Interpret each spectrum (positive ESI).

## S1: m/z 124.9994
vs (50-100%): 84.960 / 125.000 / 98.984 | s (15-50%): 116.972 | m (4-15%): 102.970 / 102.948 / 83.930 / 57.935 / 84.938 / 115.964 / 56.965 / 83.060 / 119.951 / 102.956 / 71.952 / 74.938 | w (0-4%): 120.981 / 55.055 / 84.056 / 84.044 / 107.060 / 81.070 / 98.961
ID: Reads as inorganic or metal-containing ion. Observed at 374 s.

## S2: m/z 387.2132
vs (50-100%): 387.213 [C21H32NaO5+ precursor] | s (15-50%): 259.129 [C14H20NaO3+] / 85.028 [C4H5O2+] | w (0-4%): 195.929 / 261.296 / 95.085 [C7H11+] / 93.070 [C7H9+] / 79.054 [C6H7+] / 141.140 / 83.086 [C6H11+]
ID: Tentative composition C21H32NaO5+. Observed at 376 s.

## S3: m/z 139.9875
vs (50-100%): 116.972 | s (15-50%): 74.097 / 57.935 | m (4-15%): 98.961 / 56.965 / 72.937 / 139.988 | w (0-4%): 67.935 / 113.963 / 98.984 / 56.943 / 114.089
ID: Reads as inorganic or metal-containing ion. Observed at 376 s.

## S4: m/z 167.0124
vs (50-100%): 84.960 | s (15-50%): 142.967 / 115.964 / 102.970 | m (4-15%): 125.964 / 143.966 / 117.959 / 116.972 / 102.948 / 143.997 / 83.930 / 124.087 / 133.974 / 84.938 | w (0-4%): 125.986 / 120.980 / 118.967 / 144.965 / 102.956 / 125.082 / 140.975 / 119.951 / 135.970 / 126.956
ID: Reads as inorganic or metal-containing ion. Observed at 377 s.

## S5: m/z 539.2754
vs (50-100%): 155.010 [C3H8O5P+] / 311.236 [C22H31O+] | s (15-50%): 293.225 [C22H29+] / 98.984 [H4O4P+] / 385.273 [C25H37O3+] / 213.163 [C16H21+] / 171.117 [C13H15+] / 199.148 [C15H19+] / 131.085 [C10H11+] / 269.226 [C20H29+] | m (4-15%): 159.117 [C12H15+] / 173.132 [C13H17+] / 227.179 [C17H23+] / 81.070 [C6H9+] / 185.132 [C14H17+] / 133.101 [C10H13+] / 157.101 [C12H13+] / 145.101 [C11H13+] / 184.072 / 79.054 [C6H7+] / 129.054 [C6H9O3+] / 104.107 / 211.148 [C16H19+] / 169.101 [C13H13+] / 229.047 [C6H14O7P+] / 201.162 / 117.070 [C9H9+] / 67.054 [C5H7+]
ID: Tentative composition C28H44O8P+. Another ion of the same compound would help confirm this. Observed at 377 s.

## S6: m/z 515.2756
vs (50-100%): 155.010 [C3H8O5P+] / 287.236 [C20H31O+] / 269.226 [C20H29+] | s (15-50%): 361.272 [C23H37O3+] / 203.179 [C15H23+] / 133.101 [C10H13+] / 98.984 [H4O4P+] / 119.085 [C9H11+] / 104.107 / 131.085 [C10H11+] | m (4-15%): 189.163 [C14H21+] / 95.086 [C7H11+] / 145.101 [C11H13+] / 175.148 [C13H19+] / 171.116 [C13H15+] / 199.148 [C15H19+] / 81.070 [C6H9+] / 105.069 [C8H9+] / 129.054 [C6H9O3+] / 121.101 [C9H13+] / 161.132 [C12H17+] / 245.226 [C18H29+] / 117.070 [C9H9+] / 107.085 [C8H11+] / 185.132 [C14H17+] / 259.241 [C19H31+] / 93.069 [C7H9+] / 109.101 [C8H13+]
ID: Tentative composition C26H44O8P+. Observed at 377 s.

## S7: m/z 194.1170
vs (50-100%): 194.117 [C11H16NO2+ precursor] / 135.044 [C8H7O2+ (C3H9N lost)] | s (15-50%): 58.065 [C3H8N+] | m (4-15%): 111.968 | w (0-4%): 148.977 / 107.049 [C7H7O+ (C4H9NO lost)] / 129.979 / 130.967 / 136.047 / 112.978
ID: Tentatively (4-carboxyphenyl)methyl-trimethylazanium, C[N+](C)(C)Cc1ccc(C(=O)O)cc1 (C11H16NO2, [M]+). Observed at 378 s.
Possible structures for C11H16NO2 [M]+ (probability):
0.57 (4-carboxyphenyl)methyl-trimethylazanium, C[N+](C)(C)Cc1ccc(C(=O)O)cc1
0.06 (3-carboxyphenyl)methyl-trimethylazanium, C[N+](C)(C)Cc1cccc(C(=O)O)c1
0.37 something else

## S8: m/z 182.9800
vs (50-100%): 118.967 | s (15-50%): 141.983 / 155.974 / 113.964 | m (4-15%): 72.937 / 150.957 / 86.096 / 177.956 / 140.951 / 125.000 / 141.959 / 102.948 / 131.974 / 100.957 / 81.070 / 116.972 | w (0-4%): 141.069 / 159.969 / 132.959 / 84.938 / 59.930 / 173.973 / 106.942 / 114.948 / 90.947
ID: Reads as inorganic or metal-containing ion. Observed at 380 s.

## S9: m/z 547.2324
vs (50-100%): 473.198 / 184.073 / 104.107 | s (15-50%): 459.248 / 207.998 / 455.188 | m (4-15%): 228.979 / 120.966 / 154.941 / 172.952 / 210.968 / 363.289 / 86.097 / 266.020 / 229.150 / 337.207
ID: Low-mass fragments fit 104.107 C5H14NO+, 86.097 C5H12N+. Possible markers: 104.107 (choline). No formula scored well. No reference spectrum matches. Observed at 380 s.

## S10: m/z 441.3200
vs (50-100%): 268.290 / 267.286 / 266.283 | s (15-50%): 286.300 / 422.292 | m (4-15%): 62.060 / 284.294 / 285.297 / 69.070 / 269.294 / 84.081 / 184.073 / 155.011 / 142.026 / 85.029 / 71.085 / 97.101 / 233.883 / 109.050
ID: Low-mass fragments fit 97.101 C7H13+, 85.029 C4H5O2+, 84.081 C5H10N+, 71.085 C5H11+, 69.070 C5H9+, 62.060 C2H8NO+. No formula scored well. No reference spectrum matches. Observed at 381 s.

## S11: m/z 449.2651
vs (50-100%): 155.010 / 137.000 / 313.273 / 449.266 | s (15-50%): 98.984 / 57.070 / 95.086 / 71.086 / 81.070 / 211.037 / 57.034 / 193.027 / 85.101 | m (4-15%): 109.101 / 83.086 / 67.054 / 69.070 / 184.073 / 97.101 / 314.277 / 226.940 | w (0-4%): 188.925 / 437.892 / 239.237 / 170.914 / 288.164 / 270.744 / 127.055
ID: Low-mass fragments fit 109.101 C8H13+, 95.086 C7H11+, 85.101 C6H13+, 83.086 C6H11+, 81.070 C6H9+, 71.086 C5H11+, 69.070 C5H9+, 67.054 C5H7+, 57.070 C4H9+, 57.034 C3H5O+. Formula candidates: C22H42O7P+ (91% of fragment height). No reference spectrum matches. Observed at 381 s.

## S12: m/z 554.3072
vs (50-100%): 413.289 [C23H41O6+] / 142.026 [C2H9NO4P+] | s (15-50%): 313.273 [C19H37O3+] / 57.070 [C4H9+] / 101.023 [C4H5O3+] / 175.060 [C7H11O5+] / 71.086 [C5H11+] / 95.085 [C7H11+] / 155.010 [C3H8O5P+] / 85.101 [C6H13+] / 81.070 [C6H9+] | m (4-15%): 414.293 / 83.086 [C6H11+] / 57.034 [C3H5O+] / 69.070 [C5H9+] / 239.236 [C16H31O+] / 97.101 [C7H13+] / 67.054 [C5H7+] / 109.101 [C8H13+] | w (0-4%): 123.116 / 282.280 / 255.025 / 98.984 / 195.001 / 477.840 / 184.074 / 257.247 / 235.115
ID: Probably PE 20:1;O2, C25H48NO10P, as [M+H]+. Observed at 382 s.

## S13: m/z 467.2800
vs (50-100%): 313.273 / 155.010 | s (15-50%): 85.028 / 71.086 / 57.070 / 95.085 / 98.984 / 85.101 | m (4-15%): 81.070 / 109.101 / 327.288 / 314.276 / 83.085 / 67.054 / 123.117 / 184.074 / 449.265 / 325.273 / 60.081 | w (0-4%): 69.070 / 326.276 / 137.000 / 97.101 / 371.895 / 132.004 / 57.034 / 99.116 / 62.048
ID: Low-mass fragments fit 109.101 C8H13+, 95.085 C7H11+, 85.101 C6H13+, 85.028 C4H5O2+, 83.085 C6H11+, 81.070 C6H9+, 71.086 C5H11+, 57.070 C4H9+. Possible markers: 85.028 (the acylcarnitine marker). No formula scored well. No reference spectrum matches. Observed at 382 s.

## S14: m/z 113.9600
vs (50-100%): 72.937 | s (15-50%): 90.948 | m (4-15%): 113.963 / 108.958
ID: Reads as inorganic or metal-containing ion. Observed at 382 s.

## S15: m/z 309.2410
vs (50-100%): 277.215 [C18H29O2+ (CH4O lost)] / 67.054 [C5H7+] / 71.086 [C5H11+] / 107.085 [C8H11+] / 99.080 [C6H11O+] / 93.070 [C7H9+] | s (15-50%): 81.070 [C6H9+] / 151.112 [C10H15O+] / 125.096 [C8H13O+] / 95.085 [C7H11+] / 97.101 [C7H13+] / 109.101 [C8H13+] / 79.054 [C6H7+] / 135.116 [C10H15+] / 69.070 [C5H9+] / 121.101 [C9H13+] / 133.101 [C10H13+] / 83.085 [C6H11+] / 105.070 [C8H9+] / 149.132 [C11H17+] / 147.116 [C11H15+] / 55.055 [C4H7+] / 259.205 [C18H27O+ (CH6O2 lost)] / 161.132 [C12H17+] / 95.049 [C6H7O+] / 179.142 [C12H19O+] / 119.085 [C9H11+] / 145.101 [C11H13+]
ID: Tentatively the lipid FA 18:3;O methyl ester (C19H32O3, [M+H]+). Observed at 383 s.

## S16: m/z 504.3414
vs (50-100%): 104.107 [C5H14NO+] / 86.096 [C5H12N+] / 445.268 [C21H43NaO6P+ (C3H9N lost)] / 504.343 [C24H52NNaO6P+ precursor] | s (15-50%): 163.015 | m (4-15%): 124.999 / 444.256 / 184.073 / 446.271 / 71.073 | w (0-4%): 146.982 / 105.111 / 81.070 / 95.085 / 71.085 / 69.070 / 55.055 / 119.928 / 406.364 / 201.879
ID: Probably LPC O-16:0, C24H52NO6P, as [M+Na]+. Another ion of the same compound would help confirm this. Observed at 384 s.

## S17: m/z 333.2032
vs (50-100%): 333.203 [C18H30NaO4+ precursor] | s (15-50%): 301.214 / 315.192 [C18H28NaO3+ (H2O lost)] / 81.070 [C6H9+] | m (4-15%): 71.086 [C5H11+] / 91.054 [C7H7+] / 119.085 [C9H11+] / 145.100 [C11H13+] / 69.070 [C5H9+] / 147.080 [C10H11O+] / 217.158 [C15H21O+] / 203.143 [C14H19O+] / 135.080 [C9H11O+] / 159.116 [C12H15+] / 219.138 [C14H19O2+] / 99.081 [C6H11O+] / 283.204 / 149.096 [C10H13O+] / 131.085 [C10H11+] / 133.065 [C9H9O+] / 67.054 [C5H7+] / 169.099 / 187.111 / 147.116 [C11H15+] / 205.160 / 196.110 [C11H16O3+•] / 107.085 [C8H11+] / 56.966
ID: Tentative composition C18H30NaO4+. Observed at 384 s.

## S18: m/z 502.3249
vs (50-100%): 104.107 [C5H14NO+] / 443.253 [C21H41NaO6P+ (C3H9N lost)] | s (15-50%): 86.096 [C5H12N+] / 502.325 [C24H50NNaO6P+ precursor] | m (4-15%): 459.249 / 444.253 | w (0-4%): 489.457 / 281.290 / 76.011 / 72.063
ID: C24H50NNaO6P+; most likely C24H50NO6P as [M+Na]+. No structure assigned. Likely class: Glycerophospholipids. Observed at 386 s.

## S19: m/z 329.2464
vs (50-100%): 329.246 [C22H33O2+ precursor] | s (15-50%): 131.085 [C10H11+] / 117.070 [C9H9+] / 145.101 [C11H13+] / 159.116 [C12H15+] / 173.132 [C13H17+] / 105.070 [C8H9+] | m (4-15%): 119.085 [C9H11+] / 93.070 [C7H9+] / 95.085 [C7H11+] / 135.116 [C10H15+] / 81.070 [C6H9+] / 91.054 [C7H7+] / 201.164 [C15H21+] / 121.101 [C9H13+] / 67.054 [C5H7+] / 157.101 [C12H13+] / 107.085 [C8H11+] / 311.236 [C22H31O+ (H2O lost)] / 133.101 [C10H13+] / 171.117 [C13H15+] / 129.070 [C10H9+] / 215.180 [C16H23+] / 143.085 [C11H11+] / 79.054 [C6H7+] / 187.148 [C14H19+] / 147.116 [C11H15+] | w (0-4%): 161.131 [C12H17+]
ID: Probably FA 22:5;O, C22H34O3, as [M+H-H2O]+. Observed at 387 s.

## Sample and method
Organism: Mus musculus
Mass spectrometer: Q Exactive
Preparation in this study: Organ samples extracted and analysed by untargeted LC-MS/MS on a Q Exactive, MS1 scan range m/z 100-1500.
Sex: female
Study: ABX 3D Mouse Plates 22-28
Keywords: 3DMouse
